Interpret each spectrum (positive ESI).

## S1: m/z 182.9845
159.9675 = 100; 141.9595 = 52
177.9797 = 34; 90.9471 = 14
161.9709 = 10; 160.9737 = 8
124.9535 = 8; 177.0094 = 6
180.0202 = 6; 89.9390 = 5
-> Reads as inorganic or metal-containing ion. Eluted at 0.9 min.

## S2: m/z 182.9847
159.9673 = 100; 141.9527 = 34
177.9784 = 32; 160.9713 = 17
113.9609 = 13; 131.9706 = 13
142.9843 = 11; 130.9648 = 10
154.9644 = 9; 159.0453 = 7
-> Reads as inorganic or metal-containing ion. This scan alone may not settle the call. Eluted at 1.1 min.

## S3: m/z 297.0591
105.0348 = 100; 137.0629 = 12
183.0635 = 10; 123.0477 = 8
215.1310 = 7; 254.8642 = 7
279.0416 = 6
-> Best ion formula, uncertain: C13H13O8+. This scan alone may not settle the call. Eluted at 1.4 min.

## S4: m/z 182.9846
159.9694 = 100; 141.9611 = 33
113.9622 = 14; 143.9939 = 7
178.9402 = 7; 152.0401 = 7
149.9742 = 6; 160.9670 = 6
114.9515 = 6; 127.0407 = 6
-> Reads as inorganic or metal-containing ion. Eluted at 1.1 min.

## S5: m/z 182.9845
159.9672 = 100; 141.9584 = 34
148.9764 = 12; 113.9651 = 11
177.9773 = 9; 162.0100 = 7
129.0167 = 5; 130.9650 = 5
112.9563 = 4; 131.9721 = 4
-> Reads as inorganic or metal-containing ion. Eluted at 0.9 min.

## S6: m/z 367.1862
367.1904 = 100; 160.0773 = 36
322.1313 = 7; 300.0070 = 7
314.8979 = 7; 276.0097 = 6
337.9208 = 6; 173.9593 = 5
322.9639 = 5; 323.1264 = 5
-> Tentative formulas, best first: C19H31N2OS2+ 0.09. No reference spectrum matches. Eluted at 0.6 min.

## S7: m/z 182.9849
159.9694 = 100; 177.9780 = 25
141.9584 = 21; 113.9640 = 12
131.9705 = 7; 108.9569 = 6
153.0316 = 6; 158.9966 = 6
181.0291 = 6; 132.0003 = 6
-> Reads as inorganic or metal-containing ion. Eluted at 0.9 min.

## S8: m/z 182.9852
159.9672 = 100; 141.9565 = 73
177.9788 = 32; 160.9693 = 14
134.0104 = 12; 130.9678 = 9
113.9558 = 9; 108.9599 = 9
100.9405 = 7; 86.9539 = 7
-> Reads as inorganic or metal-containing ion. Eluted at 0.4 min.

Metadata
Species: Citrus sinensis
Instrument: maXis 4G
Extract: ethanol (100%)
Material: leaf
Study: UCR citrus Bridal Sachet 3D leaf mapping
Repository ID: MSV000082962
